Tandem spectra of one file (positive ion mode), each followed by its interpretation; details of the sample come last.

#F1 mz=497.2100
[97.0051,19] <CH6O3P+>
[101.0600,3]
[117.0104,3]
[149.0370,6] <C5H10O3P+>
[167.0476,7] <C5H12O4P+>
[181.0269,4] <C5H10O5P+>
[189.0320,24] <C7H10O4P+>
[195.0428,4] <C6H12O5P+>
[197.0584,45] <C6H14O5P+>
[241.0638,13] <C11H14O4P+>
[245.0950,100] <C11H18O4P+>
[301.1577,31] <C15H26O4P+>
[313.1219,3]
[314.1255,6]
[369.1847,2]
[370.1876,11]
[371.1905,5]
[391.1092,6]
[401.2109,46] <C20H34O6P+>
[409.1190,3]
[419.2213,11]
[439.1304,3]
[440.1341,10]
[441.1357,7]
[447.1720,10] <C20H33O7P2+>
ID: Tentative composition C21H39O9P2+. (p = 0.51). tR 260 s.

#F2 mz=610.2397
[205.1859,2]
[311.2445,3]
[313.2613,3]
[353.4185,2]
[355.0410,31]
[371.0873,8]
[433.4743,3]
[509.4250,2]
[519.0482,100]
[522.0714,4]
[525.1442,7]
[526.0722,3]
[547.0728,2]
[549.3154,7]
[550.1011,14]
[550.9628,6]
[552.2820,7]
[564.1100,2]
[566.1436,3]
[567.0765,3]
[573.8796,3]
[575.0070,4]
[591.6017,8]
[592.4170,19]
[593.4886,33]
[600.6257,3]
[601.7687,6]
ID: Reads as siloxane background ion. A better scan would help confirm this. (p = 0.93). tR 869 s.

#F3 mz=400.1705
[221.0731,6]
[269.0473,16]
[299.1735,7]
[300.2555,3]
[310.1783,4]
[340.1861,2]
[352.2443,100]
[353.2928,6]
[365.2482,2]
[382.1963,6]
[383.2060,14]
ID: Ion formula C21H26N3O3S+; adduct and structure open. A better scan would help confirm this. Some main peaks are unassigned, so the spectrum may be mixed. tR 182 s.

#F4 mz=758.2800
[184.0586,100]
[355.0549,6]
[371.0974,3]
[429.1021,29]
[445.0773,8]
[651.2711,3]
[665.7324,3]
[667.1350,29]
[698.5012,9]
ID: Reads as siloxane background ion. A better scan would help confirm this. (p = 0.93). tR 1106 s.

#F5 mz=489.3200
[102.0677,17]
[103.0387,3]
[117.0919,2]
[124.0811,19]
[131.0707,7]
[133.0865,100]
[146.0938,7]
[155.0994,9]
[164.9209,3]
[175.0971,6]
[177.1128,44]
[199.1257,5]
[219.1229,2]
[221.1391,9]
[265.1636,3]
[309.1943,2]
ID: By mass alone: 133.0865 C6H13O3+, 131.0707 C6H11O3+. No formula scored well. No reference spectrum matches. tR 133 s.

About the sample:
Mass spectrometer: LTQ Velos ETD
Run type: pooled QC
Method: lipidomics LC-MS/MS positive mode
Dataset: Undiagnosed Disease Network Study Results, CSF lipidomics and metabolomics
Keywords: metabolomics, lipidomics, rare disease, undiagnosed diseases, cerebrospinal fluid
